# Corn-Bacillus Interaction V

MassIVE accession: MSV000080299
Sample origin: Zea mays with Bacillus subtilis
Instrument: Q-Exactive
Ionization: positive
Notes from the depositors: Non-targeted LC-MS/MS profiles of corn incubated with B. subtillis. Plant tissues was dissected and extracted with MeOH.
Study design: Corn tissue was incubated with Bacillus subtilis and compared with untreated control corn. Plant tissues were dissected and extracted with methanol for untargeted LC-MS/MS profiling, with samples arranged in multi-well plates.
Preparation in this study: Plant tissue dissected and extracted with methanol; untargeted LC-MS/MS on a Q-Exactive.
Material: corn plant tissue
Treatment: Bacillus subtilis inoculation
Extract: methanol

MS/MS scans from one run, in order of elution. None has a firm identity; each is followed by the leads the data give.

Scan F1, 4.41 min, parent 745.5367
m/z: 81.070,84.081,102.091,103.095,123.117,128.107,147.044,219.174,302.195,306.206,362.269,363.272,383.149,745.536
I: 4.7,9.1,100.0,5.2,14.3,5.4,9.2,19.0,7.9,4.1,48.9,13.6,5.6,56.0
annotation: C6H9+,C5H10N+,C5H12NO+,-,-,C7H14NO+,C9H7O2+,C15H23O+,C15H28NO5+,C18H28NO3+,C22H36NO3+,-,C22H23O6+,C43H73N2O8+ (precursor)
Result: Ion formula probably C43H73N2O8+. (p = 0.74)

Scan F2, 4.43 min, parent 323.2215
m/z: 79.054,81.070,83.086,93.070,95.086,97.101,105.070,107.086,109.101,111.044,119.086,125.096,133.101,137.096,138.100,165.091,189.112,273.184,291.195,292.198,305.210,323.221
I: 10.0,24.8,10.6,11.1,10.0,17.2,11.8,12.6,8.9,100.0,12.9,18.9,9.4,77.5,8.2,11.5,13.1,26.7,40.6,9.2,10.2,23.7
annotation: C6H7+,C6H9+,C6H11+,C7H9+,C7H11+,C7H13+,C8H9+,C8H11+,C8H13+,C6H7O2+,C9H11+,C8H13O+ loss of C11H18O3,C10H13+ loss of C9H18O4,C9H13O+ loss of C10H18O3,-,C10H13O2+ loss of C9H18O2,C9H17O4+ loss of C10H14,C18H25O2+ loss of CH6O2,C18H27O3+ loss of CH4O,-,C19H29O3+ loss of H2O,C19H31O4+ (precursor)
Result: Tentatively the lipid FA 18:4;O2 methyl ester (C19H30O4, [M+H]+). (p = 0.52)

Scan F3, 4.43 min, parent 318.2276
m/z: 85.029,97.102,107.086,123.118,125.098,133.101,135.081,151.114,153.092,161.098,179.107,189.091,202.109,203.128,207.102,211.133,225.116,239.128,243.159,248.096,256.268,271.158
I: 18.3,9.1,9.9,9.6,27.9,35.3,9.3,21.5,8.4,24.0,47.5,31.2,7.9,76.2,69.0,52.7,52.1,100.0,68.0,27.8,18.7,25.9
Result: Small ions: 97.102 C7H13+. No formula scored well. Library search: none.

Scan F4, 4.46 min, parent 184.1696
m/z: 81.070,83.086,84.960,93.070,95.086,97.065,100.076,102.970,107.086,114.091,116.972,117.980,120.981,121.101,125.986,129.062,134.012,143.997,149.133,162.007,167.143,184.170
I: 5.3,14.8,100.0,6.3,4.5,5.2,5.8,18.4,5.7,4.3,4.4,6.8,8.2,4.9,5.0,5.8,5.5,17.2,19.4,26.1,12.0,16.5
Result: Ion formula probably C11H22NO+. The call may need more than this one scan. Some main peaks are unassigned, so the spectrum may be mixed.

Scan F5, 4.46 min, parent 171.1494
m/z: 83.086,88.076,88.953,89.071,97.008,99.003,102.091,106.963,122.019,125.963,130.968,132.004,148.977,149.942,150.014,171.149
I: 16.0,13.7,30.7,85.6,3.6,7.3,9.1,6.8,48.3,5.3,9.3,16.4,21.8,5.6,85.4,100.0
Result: Ion formula probably C9H19N2O+. The call may need more than this one scan.

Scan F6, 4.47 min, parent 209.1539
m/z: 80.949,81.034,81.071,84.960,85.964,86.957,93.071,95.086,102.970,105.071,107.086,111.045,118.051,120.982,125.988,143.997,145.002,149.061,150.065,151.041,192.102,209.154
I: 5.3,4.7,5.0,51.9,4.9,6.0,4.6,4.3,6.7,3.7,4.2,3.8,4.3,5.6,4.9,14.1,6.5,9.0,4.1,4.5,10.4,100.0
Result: Ion formula probably C13H21O2+. Another ion of the same compound would help confirm this.

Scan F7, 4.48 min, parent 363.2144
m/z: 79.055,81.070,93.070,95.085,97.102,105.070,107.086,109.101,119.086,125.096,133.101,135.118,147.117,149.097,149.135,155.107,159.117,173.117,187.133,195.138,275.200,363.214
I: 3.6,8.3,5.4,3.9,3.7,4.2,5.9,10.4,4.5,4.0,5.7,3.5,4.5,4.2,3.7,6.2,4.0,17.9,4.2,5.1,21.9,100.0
annotation: C6H7+,C6H9+,C7H9+,C7H11+,C7H13+,C8H9+,C8H11+,C8H13+,C9H11+,C8H13O+,C10H13+,-,C11H15+,C10H13O+,-,C9H15O2+,C12H15+,C9H17O3+ loss of C10H15NaO2,C10H19O3+ loss of C9H13NaO2,C12H19O2+ loss of C7H13NaO3,C18H27O2+ loss of CH5NaO3,C19H32NaO5+ (precursor)
Result: Ion C19H32NaO5+, likely [M+Na]+ of C19H32O5; structure open. A better scan would help confirm this. (p = 0.74)

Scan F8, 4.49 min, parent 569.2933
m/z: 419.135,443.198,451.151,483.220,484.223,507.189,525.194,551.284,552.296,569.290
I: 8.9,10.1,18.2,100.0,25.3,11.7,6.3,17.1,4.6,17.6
annotation: -,-,-,C22H36NaO10+ loss of C5H10O,-,-,-,C27H44NaO10+ loss of H2O,-,C27H46NaO11+ (precursor)
Result: Ion formula probably C27H46NaO11+. Another ion of the same compound would help confirm this. (p = 0.69)

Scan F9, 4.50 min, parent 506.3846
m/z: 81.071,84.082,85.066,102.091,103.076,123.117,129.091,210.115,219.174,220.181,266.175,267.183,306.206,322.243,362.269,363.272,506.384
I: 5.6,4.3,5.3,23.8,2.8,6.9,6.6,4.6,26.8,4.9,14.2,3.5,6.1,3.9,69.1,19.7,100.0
annotation: C6H9+,C5H10N+,C5H9O+,C5H12NO+,C5H11O2+,-,C7H13O2+,-,C15H23O+,-,C15H24NO3+,-,C18H28NO3+,-,C22H36NO3+ loss of C8H16O2,-,C30H52NO5+ (precursor)
Result: Ion formula probably C30H52NO5+. (p = 0.52)

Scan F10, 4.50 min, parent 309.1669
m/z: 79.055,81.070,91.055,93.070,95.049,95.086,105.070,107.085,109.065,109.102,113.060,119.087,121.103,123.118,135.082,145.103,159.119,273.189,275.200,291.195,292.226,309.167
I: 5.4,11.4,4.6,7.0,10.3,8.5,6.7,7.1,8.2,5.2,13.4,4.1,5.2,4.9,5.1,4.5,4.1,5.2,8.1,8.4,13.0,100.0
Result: Ion C15H26NaO5+, likely [M+Na]+ of C15H26O5; structure open.

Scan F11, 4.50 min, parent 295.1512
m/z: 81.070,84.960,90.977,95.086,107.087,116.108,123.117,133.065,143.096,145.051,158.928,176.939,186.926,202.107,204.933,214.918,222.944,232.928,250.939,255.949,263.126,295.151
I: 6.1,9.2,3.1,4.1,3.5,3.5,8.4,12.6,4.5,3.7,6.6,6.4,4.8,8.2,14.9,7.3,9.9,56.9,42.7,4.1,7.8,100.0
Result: Ion C14H24NaO5+, likely [M+Na]+ of C14H24O5; structure open. Some main peaks are unassigned, so the spectrum may be mixed.

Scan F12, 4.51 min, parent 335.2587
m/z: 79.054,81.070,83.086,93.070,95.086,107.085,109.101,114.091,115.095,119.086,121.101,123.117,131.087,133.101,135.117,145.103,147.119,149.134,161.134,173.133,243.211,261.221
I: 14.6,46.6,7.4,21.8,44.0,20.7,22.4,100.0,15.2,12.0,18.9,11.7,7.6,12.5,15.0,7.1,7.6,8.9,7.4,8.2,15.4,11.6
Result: Small ions: 173.133 C13H17+, 135.117 C10H15+, 133.101 C10H13+, 121.101 C9H13+, 119.086 C9H11+, 114.091 C6H12NO+, 109.101 C8H13+, 107.085 C8H11+, 95.086 C7H11+, 93.070 C7H9+, 81.070 C6H9+, 79.054 C6H7+. No formula scored well. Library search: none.

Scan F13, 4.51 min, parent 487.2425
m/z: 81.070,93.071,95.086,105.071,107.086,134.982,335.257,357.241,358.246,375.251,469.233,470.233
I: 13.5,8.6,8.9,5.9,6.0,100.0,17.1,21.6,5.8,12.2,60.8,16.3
annotation: C6H9+,C7H9+,C7H11+,C8H9+,C8H11+,CH5NaO4P+,C21H35O3+ loss of CH6NaO5P,-,-,C21H36NaO4+ loss of CH5O4P,C22H39NaO7P+ loss of H2O,-
Result: Ion formula probably C22H41NaO8P+. (p = 0.59)

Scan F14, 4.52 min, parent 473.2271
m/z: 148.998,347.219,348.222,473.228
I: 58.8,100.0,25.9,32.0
annotation: C2H7NaO4P+,C19H32NaO4+ loss of C2H7O4P,-,C21H39NaO8P+ (precursor)
Result: Ion formula probably C21H39NaO8P+. (p = 0.51).
Chance of each structure for C21H39O8P [M+Na]+: CCC=CCCCCCCCC(=O)OC(COC(=O)CCC)COP(=O)(O)OCC (10%) | not listed (90%)

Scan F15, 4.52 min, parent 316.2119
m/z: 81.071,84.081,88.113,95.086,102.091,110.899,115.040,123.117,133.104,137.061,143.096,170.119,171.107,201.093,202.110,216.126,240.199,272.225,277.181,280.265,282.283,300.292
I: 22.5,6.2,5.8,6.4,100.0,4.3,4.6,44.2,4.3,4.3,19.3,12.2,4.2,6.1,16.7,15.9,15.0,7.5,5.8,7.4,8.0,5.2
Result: Small ions: 102.091 C5H12NO+, 95.086 C7H11+, 88.113 C5H14N+, 84.081 C5H10N+. Tentative formulas, best first: C16H30NO5+ 0.28. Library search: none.
